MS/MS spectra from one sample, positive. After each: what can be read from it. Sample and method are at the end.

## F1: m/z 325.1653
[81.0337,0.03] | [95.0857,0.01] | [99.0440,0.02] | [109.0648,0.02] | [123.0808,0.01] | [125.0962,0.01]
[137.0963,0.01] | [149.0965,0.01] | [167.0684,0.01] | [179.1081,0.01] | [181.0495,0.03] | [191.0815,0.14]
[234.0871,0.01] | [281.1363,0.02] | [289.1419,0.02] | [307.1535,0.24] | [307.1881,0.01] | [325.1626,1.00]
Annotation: Reads as metal adduct ion. Eluted at 145 s.

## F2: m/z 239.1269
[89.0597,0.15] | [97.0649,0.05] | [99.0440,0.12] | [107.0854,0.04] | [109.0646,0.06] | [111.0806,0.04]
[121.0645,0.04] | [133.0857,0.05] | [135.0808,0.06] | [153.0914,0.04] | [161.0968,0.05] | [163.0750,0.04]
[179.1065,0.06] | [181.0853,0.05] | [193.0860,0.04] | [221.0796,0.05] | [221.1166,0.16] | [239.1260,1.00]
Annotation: Precursor loses H2O to 221.1166, C2H6O to 193.0860, C2H4O2 to 179.1065, C5H8O4 to 107.0854. Small ions: 153.0914 C9H13O2+, 135.0808 C9H11O+, 133.0857 C6H13O3+, 121.0645 C8H9O+, 111.0806 C7H11O+, 109.0646 C7H9O+, 107.0854 C8H11+, 99.0440 C5H7O2+, 97.0649 C6H9O+, 89.0597 C4H9O2+. Eluted at 108 s.

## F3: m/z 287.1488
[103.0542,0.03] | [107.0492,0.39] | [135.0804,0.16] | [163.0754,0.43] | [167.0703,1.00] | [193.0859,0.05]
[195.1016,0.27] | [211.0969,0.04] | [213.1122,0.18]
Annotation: Tentatively COc1cc(CCCO)cc(OC)c1OC(CO)CO (C14H22O6, [M+H]+). Class: Benzene and substituted derivatives. Eluted at 145 s.
Peaks:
- 107.0492: C7H7O+ loss of C7H16O5
- 135.0804: C9H11O+ loss of C5H12O5
- 167.0703: C9H11O3+ loss of C5H12O3
- 193.0859: C11H13O3+ loss of C3H10O3
- 195.1016: C11H15O3+ loss of C3H8O3
- 211.0969: C11H15O4+ loss of C3H8O2
- 213.1122: C11H17O4+ loss of C3H6O2
Candidates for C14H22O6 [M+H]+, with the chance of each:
- COc1cc(CCCO)cc(OC)c1OC(CO)CO 0.68
- something else 0.32

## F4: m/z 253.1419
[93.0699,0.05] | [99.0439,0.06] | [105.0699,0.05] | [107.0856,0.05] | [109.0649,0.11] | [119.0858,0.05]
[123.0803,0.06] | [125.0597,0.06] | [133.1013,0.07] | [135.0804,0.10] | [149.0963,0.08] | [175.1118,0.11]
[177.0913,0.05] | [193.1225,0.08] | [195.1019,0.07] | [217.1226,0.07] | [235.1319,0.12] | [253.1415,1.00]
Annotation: Tentative composition C12H22NaO4+. The call may need more than this one scan. Eluted at 157 s.
Peaks:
- 93.0699: C7H9+ loss of C5H13NaO4
- 99.0439: C5H7O2+ loss of C7H15NaO2
- 105.0699: C8H9+ loss of C4H13NaO4
- 107.0856: C8H11+ loss of C4H11NaO4
- 109.0649: C7H9O+ loss of C5H13NaO3
- 119.0858: C9H11+ loss of C3H11NaO4
- 125.0597: C7H9O2+ loss of C5H13NaO2
- 133.1013: C10H13+ loss of C2H9NaO4
- 135.0804: C9H11O+ loss of C3H11NaO3
- 149.0963: C10H13O+ loss of C2H9NaO3
- 175.1118: C12H15O+ loss of H7NaO3
- 193.1225: C12H17O2+ loss of H5NaO2
- 253.1415: precursor

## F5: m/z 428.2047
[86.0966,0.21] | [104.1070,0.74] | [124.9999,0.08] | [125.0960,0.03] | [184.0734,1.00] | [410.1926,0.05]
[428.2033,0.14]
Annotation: Probably LPC 9:1;O2, C17H34NO9P, as [M+H]+. Eluted at 156 s.
Peaks:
- 86.0966: C5H12N+
- 104.1070: C5H14NO+
- 124.9999: C2H6O4P+
- 184.0734: C5H15NO4P+
- 410.1926: C17H33NO8P+ loss of H2O
- 428.2033: precursor

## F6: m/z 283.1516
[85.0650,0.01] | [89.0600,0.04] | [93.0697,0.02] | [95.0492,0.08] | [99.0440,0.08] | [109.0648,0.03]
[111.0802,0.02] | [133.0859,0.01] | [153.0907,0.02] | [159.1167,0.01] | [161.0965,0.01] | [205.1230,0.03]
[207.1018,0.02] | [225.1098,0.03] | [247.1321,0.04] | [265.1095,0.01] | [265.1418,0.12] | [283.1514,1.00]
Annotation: C13H24NaO5+; most likely C13H24O5 as [M+Na]+. No structure assigned. This scan alone may not settle the call. Eluted at 134 s.
Peaks:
- 85.0650: C5H9O+ loss of C8H15NaO4
- 89.0600: C4H9O2+ loss of C9H15NaO3
- 93.0697: C7H9+ loss of C6H15NaO5
- 95.0492: C6H7O+ loss of C7H17NaO4
- 99.0440: C5H7O2+ loss of C8H17NaO3
- 109.0648: C7H9O+ loss of C6H15NaO4
- 111.0802: C7H11O+ loss of C6H13NaO4
- 133.0859: C6H13O3+ loss of C7H11NaO2
- 153.0907: C9H13O2+ loss of C4H11NaO3
- 159.1167: C12H15+ loss of CH9NaO5
- 161.0965: C11H13O+ loss of C2H11NaO4
- 205.1230: C13H17O2+ loss of H7NaO3
- 225.1098: C10H18NaO4+ loss of C3H6O
- 265.1418: C13H22NaO4+ loss of H2O
- 283.1514: precursor

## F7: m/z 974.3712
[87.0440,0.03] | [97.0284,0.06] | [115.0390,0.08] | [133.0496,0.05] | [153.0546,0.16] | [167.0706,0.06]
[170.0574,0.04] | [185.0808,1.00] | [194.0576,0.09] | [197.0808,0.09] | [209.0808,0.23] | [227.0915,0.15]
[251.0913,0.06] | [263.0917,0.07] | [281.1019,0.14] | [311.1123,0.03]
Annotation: Tentative composition C40H64NO26+. Eluted at 130 s.
Peaks:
- 97.0284: C5H5O2+
- 115.0390: C5H7O3+
- 133.0496: C5H9O4+
- 153.0546: C8H9O3+
- 167.0706: C9H11O3+
- 185.0808: C9H13O4+
- 197.0808: C10H13O4+
- 209.0808: C11H13O4+
- 227.0915: C11H15O5+
- 251.0913: C13H15O5+
- 263.0917: C14H15O5+
- 281.1019: C14H17O6+

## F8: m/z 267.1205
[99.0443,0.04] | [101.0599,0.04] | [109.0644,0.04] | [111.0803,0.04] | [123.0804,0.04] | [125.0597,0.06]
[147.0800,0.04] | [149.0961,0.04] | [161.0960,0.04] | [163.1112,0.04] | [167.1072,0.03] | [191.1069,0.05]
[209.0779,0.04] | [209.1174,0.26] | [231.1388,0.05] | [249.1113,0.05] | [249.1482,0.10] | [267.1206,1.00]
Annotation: C12H20NaO5+; most likely C12H20O5 as [M+Na]+. No structure assigned. Eluted at 115 s.
Peaks:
- 99.0443: C5H7O2+ loss of C7H13NaO3
- 101.0599: C5H9O2+ loss of C7H11NaO3
- 109.0644: C7H9O+ loss of C5H11NaO4
- 111.0803: C7H11O+ loss of C5H9NaO4
- 125.0597: C7H9O2+ loss of C5H11NaO3
- 147.0800: C10H11O+ loss of C2H9NaO4
- 149.0961: C10H13O+ loss of C2H7NaO4
- 161.0960: C11H13O+ loss of CH7NaO4
- 163.1112: C11H15O+ loss of CH5NaO4
- 167.1072: C10H15O2+ loss of C2H5NaO3
- 191.1069: C12H15O2+ loss of H5NaO3
- 209.0779: C9H14NaO4+ loss of C3H6O
- 209.1174: C12H17O3+ loss of H3NaO2
- 267.1206: precursor

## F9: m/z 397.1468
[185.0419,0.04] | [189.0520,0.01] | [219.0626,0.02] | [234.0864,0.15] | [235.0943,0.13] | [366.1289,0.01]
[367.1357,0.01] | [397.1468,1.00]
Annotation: [M+Na]+ of C17H26O9; a weak lead is Dihydrosyringin, COc1cc(CCCO)cc(OC)c1OC1OC(CO)C(O)C(O)C1O or something close to it. Class: Organooxygen compounds. Eluted at 127 s.
Peaks:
- 185.0419: C6H10NaO5+
- 189.0520: C9H10NaO3+
- 219.0626: C10H12NaO4+ loss of C7H14O5
- 234.0864: C11H15NaO4+•
- 235.0943: C11H16NaO4+ loss of C6H10O5
- 367.1357: C16H24NaO8+ loss of CH2O
- 397.1468: precursor
Candidates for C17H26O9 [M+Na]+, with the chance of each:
- Dihydrosyringin, COc1cc(CCCO)cc(OC)c1OC1OC(CO)C(O)C(O)C1O 0.54
- something else 0.46

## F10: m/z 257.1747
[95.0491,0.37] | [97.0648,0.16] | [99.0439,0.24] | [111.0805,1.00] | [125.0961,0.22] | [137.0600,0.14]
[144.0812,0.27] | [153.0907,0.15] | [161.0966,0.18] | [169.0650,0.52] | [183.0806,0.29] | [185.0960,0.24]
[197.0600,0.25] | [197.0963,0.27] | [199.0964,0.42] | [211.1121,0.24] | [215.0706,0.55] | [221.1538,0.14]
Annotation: Composition C14H25O4+; not identified further. This scan alone may not settle the call. Eluted at 153 s.
Peaks:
- 95.0491: C6H7O+ loss of C8H18O3
- 97.0648: C6H9O+ loss of C8H16O3
- 99.0439: C5H7O2+ loss of C9H18O2
- 111.0805: C7H11O+ loss of C7H14O3
- 137.0600: C8H9O2+ loss of C6H16O2
- 153.0907: C9H13O2+ loss of C5H12O2
- 161.0966: C11H13O+ loss of C3H12O3
- 199.0964: C10H15O4+ loss of C4H10
- 221.1538: C14H21O2+ loss of 2 H2O

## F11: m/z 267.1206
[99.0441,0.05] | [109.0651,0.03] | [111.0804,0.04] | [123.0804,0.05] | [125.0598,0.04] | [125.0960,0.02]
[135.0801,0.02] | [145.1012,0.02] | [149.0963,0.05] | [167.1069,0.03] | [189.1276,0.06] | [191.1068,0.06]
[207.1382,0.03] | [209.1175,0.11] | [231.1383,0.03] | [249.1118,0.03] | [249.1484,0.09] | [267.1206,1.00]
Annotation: C12H20NaO5+; most likely C12H20O5 as [M+Na]+. No structure assigned. Eluted at 139 s.
Peaks:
- 99.0441: C5H7O2+ loss of C7H13NaO3
- 109.0651: C7H9O+ loss of C5H11NaO4
- 111.0804: C7H11O+ loss of C5H9NaO4
- 125.0598: C7H9O2+ loss of C5H11NaO3
- 135.0801: C9H11O+ loss of C3H9NaO4
- 145.1012: C11H13+ loss of CH7NaO5
- 149.0963: C10H13O+ loss of C2H7NaO4
- 167.1069: C10H15O2+ loss of C2H5NaO3
- 191.1068: C12H15O2+ loss of H5NaO3
- 209.1175: C12H17O3+ loss of H3NaO2
- 267.1206: precursor

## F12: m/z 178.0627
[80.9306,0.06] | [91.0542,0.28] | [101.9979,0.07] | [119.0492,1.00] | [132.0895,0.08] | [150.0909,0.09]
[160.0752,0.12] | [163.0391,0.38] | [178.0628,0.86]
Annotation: Reads as calcium adduct ion (CaC4H14N2O3+). Eluted at 133 s.

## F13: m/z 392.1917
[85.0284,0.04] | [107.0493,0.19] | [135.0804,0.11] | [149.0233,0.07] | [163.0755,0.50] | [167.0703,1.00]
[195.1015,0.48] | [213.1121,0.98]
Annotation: [M+NH4]+ of C17H26O9; a weak lead is Dihydrosyringin, COc1cc(CCCO)cc(OC)c1OC1OC(CO)C(O)C(O)C1O or something close to it. Class: Organooxygen compounds. Eluted at 127 s.
Peaks:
- 85.0284: C4H5O2+
- 107.0493: C7H7O+
- 135.0804: C9H11O+
- 149.0233: C8H5O3+
- 163.0755: C10H11O2+
- 167.0703: C9H11O3+
- 195.1015: C11H15O3+ loss of C6H15NO6
- 213.1121: C11H17O4+ loss of C6H13NO5
Candidates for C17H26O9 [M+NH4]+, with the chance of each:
- Dihydrosyringin, COc1cc(CCCO)cc(OC)c1OC1OC(CO)C(O)C(O)C1O 0.61
- something else 0.39

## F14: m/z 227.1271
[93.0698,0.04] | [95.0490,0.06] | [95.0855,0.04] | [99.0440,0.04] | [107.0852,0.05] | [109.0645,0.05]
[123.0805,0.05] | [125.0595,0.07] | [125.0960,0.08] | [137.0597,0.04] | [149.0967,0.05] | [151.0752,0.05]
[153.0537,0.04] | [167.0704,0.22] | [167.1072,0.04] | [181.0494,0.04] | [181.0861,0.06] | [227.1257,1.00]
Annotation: Tentative formulas, best first: C12H19O4+ (87% of fragment height). Top candidate: [M+H]+ of C12H18O4. If C12H19O4+: peaks explained: 181.0861 C10H13O3+, 167.1072 C10H15O2+, 167.0704 C9H11O3+, 153.0537 C8H9O3+, 151.0752 C9H11O2+, 149.0967 C10H13O+, 137.0597 C8H9O2+, 125.0595 C7H9O2+, 109.0645 C7H9O+, 107.0852 C8H11+, 99.0440 C5H7O2+, 95.0855 C7H11+, 95.0490 C6H7O+, 93.0698 C7H9+. Precursor loses C2H6O to 181.0861, C5H8O4 to 95.0855. Eluted at 117 s.

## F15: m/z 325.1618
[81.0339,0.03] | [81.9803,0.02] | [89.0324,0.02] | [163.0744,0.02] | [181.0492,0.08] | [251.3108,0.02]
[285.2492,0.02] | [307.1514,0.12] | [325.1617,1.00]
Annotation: Composition C15H26NaO6+; not identified further. This scan alone may not settle the call. Eluted at 120 s.

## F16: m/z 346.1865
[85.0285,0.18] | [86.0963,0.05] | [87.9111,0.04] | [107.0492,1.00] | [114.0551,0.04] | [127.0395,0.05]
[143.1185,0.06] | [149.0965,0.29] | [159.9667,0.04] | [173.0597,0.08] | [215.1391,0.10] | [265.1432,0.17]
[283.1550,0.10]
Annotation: [M+NH4]+ of C16H24O7; a weak lead is Rhododendrin, CC(CCc1ccc(O)cc1)OC1OC(CO)C(O)C(O)C1O or something close to it. Eluted at 152 s.
Peaks:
- 85.0285: C4H5O2+
- 107.0492: C7H7O+
- 127.0395: C6H7O3+
- 149.0965: C10H13O+ loss of C6H15NO6
- 173.0597: C11H9O2+ loss of C5H19NO5
- 265.1432: C15H21O4+ loss of CH7NO3
- 283.1550: C15H23O5+ loss of CH5NO2
Candidates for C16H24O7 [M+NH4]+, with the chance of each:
- Rhododendrin, CC(CCc1ccc(O)cc1)OC1OC(CO)C(O)C(O)C1O 0.58
- CC(O)CCc1ccc(OC2OC(CO)C(O)C(O)C2O)cc1 0.12
- something else 0.30

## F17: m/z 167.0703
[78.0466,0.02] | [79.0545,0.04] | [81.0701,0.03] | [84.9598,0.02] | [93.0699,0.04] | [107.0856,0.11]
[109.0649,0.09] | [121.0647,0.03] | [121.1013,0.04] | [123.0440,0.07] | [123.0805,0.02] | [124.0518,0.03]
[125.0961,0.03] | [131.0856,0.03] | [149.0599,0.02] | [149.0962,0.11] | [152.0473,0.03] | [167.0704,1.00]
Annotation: C9H11O3+; most likely C9H10O3 as [M+H]+. No structure assigned. Eluted at 121 s.
Peaks:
- 78.0466: C6H6+•
- 79.0545: C6H7+ loss of C3H4O3
- 81.0701: C6H9+ loss of C3H2O3
- 93.0699: C7H9+ loss of C2H2O3
- 109.0649: C7H9O+ loss of C2H2O2
- 121.0647: C8H9O+ loss of CH2O2
- 123.0440: C7H7O2+ loss of C2H4O
- 124.0518: C7H8O2+•
- 149.0599: C9H9O2+ loss of H2O
- 152.0473: C8H8O3+•
- 167.0704: precursor

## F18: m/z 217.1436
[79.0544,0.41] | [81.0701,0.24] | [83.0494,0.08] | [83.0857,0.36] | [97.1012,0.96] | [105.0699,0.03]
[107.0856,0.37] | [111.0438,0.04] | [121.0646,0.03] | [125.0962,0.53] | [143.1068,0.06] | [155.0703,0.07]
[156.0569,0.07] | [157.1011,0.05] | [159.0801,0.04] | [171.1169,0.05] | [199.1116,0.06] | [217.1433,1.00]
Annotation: Tentatively the lipid MG 8:0;O (C11H22O5, [M+H-H2O]+). Eluted at 161 s.
Peaks:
- 79.0544: C6H7+ loss of C5H14O4
- 81.0701: C6H9+ loss of C5H12O4
- 83.0494: C5H7O+ loss of C6H14O3
- 83.0857: C6H11+ loss of C5H10O4
- 97.1012: C7H13+ loss of C4H8O4
- 107.0856: C8H11+ loss of C3H10O4
- 143.1068: C8H15O2+ loss of C3H6O2
- 155.0703: C8H11O3+ loss of C3H10O
- 217.1433: precursor

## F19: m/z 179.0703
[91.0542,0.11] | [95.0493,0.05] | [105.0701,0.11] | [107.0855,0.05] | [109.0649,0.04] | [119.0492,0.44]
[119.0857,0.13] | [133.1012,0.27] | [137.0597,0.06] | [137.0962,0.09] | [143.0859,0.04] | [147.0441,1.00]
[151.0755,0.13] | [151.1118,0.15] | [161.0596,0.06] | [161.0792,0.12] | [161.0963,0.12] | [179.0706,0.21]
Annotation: [M+H]+ of C10H10O3; a weak lead is Methyl 4-hydroxycinnamate, COC(=O)C=Cc1ccc(O)cc1 or something close to it. Eluted at 112 s.
Peaks:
- 91.0542: C7H7+ loss of C3H4O3
- 95.0493: C6H7O+ loss of C4H4O2
- 105.0701: C8H9+ loss of C2H2O3
- 107.0855: C8H11+ loss of C2O3
- 109.0649: C7H9O+ loss of C3H2O2
- 119.0492: C8H7O+ loss of C2H4O2
- 137.0597: C8H9O2+ loss of C2H2O
- 147.0441: C9H7O2+ loss of CH4O
- 151.0755: C9H11O2+ loss of CO
- 161.0596: C10H9O2+ loss of H2O
- 179.0706: precursor
Candidates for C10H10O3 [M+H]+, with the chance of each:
- Methyl 4-hydroxycinnamate, COC(=O)C=Cc1ccc(O)cc1 0.34
- Coniferyl aldehyde, COc1cc(C=CC=O)ccc1O 0.07
- something else 0.59

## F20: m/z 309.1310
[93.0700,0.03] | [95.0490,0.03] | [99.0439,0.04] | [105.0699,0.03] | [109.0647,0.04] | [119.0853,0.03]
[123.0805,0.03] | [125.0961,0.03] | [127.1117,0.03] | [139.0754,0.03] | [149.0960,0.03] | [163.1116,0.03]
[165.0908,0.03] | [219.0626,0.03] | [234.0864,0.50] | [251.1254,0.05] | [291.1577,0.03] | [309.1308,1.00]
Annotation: Tentatively COc1cc(CCCO)cc(OC)c1OC(CO)CO (C14H22O6, [M+Na]+). Class: Benzene and substituted derivatives. Eluted at 159 s.
Peaks:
- 93.0700: C7H9+
- 95.0490: C6H7O+
- 99.0439: C5H7O2+
- 105.0699: C8H9+
- 109.0647: C7H9O+
- 119.0853: C9H11+ loss of C5H11NaO6
- 127.1117: C8H15O+ loss of C6H7NaO5
- 139.0754: C8H11O2+ loss of C6H11NaO4
- 149.0960: C10H13O+ loss of C4H9NaO5
- 163.1116: C11H15O+ loss of C3H7NaO5
- 165.0908: C10H13O2+ loss of C4H9NaO4
- 219.0626: C10H12NaO4+ loss of C4H10O2
- 234.0864: C11H15NaO4+•
- 251.1254: C12H20NaO4+ loss of C2H2O2
- 309.1308: precursor
Candidates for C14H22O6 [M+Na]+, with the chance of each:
- COc1cc(CCCO)cc(OC)c1OC(CO)CO 0.52
- something else 0.48

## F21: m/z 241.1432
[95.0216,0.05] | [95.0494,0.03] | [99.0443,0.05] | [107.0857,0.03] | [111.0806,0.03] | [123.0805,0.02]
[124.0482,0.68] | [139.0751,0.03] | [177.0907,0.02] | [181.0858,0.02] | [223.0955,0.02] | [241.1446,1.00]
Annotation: Tentative composition C13H21O4+. This scan alone may not settle the call. Eluted at 122 s.

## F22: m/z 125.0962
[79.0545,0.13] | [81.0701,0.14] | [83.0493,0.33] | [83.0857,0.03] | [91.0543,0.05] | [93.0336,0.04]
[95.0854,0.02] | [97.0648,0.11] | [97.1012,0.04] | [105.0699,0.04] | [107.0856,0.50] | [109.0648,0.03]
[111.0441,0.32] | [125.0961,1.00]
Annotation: C8H13O+; most likely C8H12O as [M+H]+. No structure assigned. Class: Organooxygen compounds. Eluted at 141 s.
Peaks:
- 79.0545: C6H7+ loss of C2H6O
- 81.0701: C6H9+ loss of C2H4O
- 83.0493: C5H7O+ loss of C3H6
- 83.0857: C6H11+ loss of C2H2O
- 91.0543: C7H7+ loss of CH6O
- 97.0648: C6H9O+ loss of C2H4
- 97.1012: C7H13+ loss of CO
- 107.0856: C8H11+ loss of H2O
- 109.0648: C7H9O+ loss of CH4
Candidates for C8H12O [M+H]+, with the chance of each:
- 2,4-dimethylcyclohex-2-en-1-one, CC1=CC(C)CCC1=O 0.03
- 3,4-dimethylcyclohex-2-en-1-one, CC1=CC(=O)CCC1C 0.03
- 1-(5-methylcyclopenten-1-yl)ethanone, CC(=O)C1=CCCC1C 0.03
- 2,3-Dimethyl-2-cyclohexen-1-one, CC1=C(C)C(=O)CCC1 0.03
- something else 0.88

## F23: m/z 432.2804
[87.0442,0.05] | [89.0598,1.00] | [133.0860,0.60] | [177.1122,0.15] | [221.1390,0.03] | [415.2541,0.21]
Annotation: [M+NH4]+ of C18H38O10, probably Nonaethylene glycol, OCCOCCOCCOCCOCCOCCOCCOCCOCCO. Class: Organooxygen compounds. Eluted at 154 s.
Peaks:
- 87.0442: C4H7O2+
- 89.0598: C4H9O2+ from *CCOCCO
- 133.0860: C6H13O3+ from *CCOCCOCCO
- 177.1122: C8H17O4+ from *CCOCCOCCOCCO
- 415.2541: C18H39O10+ loss of NH3
Candidates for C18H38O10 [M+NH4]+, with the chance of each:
- Nonaethylene glycol, OCCOCCOCCOCCOCCOCCOCCOCCOCCO 0.88
- something else 0.12

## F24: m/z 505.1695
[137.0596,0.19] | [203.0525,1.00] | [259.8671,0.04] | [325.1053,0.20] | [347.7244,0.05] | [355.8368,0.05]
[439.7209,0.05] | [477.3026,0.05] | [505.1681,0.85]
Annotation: [M+Na]+ of C23H30O11; a weak lead is Hovetrichoside A, COc1cc(C(CO)C(OC2OC(CO)C(O)C(O)C2O)c2ccc(O)c(OC)c2)ccc1O or something close to it. Class: Stilbenes. Eluted at 117 s.
Peaks:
- 137.0596: C8H9O2+
- 203.0525: C6H12NaO6+
- 325.1053: C17H18NaO5+ loss of C6H12O6
- 505.1681: precursor
Candidates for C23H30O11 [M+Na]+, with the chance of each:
- Hovetrichoside A, COc1cc(C(CO)C(OC2OC(CO)C(O)C(O)C2O)c2ccc(O)c(OC)c2)ccc1O 0.60
- something else 0.40

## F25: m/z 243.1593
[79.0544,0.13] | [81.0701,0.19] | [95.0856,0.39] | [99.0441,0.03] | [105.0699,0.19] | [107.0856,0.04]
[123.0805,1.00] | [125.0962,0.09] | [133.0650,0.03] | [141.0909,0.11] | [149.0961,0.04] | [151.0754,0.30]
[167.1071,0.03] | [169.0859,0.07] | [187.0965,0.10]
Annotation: C13H23O4+; most likely C13H22O4 as [M+H]+. No structure assigned. Eluted at 143 s.
Peaks:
- 79.0544: C6H7+ loss of C7H16O4
- 81.0701: C6H9+ loss of C7H14O4
- 95.0856: C7H11+ loss of C6H12O4
- 105.0699: C8H9+ loss of C5H14O4
- 107.0856: C8H11+ loss of C5H12O4
- 141.0909: C8H13O2+ loss of C5H10O2
- 169.0859: C9H13O3+ loss of C4H10O
- 187.0965: C9H15O4+ loss of C4H8

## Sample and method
Source given for the study: Homo sapiens
Instrument: Q Exactive
Preparation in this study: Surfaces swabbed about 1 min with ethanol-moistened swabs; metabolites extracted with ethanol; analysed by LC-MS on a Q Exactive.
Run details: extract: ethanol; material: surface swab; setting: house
Dataset: Homechem LCMS data
Accession: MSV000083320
